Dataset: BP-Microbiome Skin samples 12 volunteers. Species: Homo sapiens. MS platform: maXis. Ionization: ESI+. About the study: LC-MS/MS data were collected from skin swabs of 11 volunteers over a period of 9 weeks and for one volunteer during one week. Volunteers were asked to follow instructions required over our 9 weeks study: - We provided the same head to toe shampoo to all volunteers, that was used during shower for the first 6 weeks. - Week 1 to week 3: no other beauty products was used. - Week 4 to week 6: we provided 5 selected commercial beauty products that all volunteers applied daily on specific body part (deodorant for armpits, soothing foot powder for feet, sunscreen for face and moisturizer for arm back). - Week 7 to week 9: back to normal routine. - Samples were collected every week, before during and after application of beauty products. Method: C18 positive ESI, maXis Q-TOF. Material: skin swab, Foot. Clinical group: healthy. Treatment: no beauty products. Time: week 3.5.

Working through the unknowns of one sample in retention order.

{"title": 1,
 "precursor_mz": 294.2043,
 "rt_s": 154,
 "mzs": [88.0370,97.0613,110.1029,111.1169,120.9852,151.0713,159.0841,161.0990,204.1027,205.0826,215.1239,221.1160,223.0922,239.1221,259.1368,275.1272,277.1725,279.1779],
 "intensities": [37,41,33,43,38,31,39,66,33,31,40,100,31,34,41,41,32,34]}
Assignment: Small ions: 111.1169 C8H15+.

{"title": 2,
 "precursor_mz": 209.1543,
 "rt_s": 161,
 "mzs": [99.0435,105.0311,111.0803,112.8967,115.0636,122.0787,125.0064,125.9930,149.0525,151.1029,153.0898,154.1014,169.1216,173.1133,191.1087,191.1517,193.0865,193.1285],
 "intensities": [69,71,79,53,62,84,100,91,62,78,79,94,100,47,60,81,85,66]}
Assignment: Tentative composition C13H21O2+. A better scan would help confirm this. Much of the strong signal is not assigned to this ion.

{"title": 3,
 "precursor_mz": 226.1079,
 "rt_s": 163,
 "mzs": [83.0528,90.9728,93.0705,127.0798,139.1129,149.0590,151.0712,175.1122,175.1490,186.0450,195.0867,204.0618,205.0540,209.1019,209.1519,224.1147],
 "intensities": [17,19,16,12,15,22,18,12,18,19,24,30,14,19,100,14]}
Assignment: Small ions: 139.1129 C9H15O+, 93.0705 C7H9+.
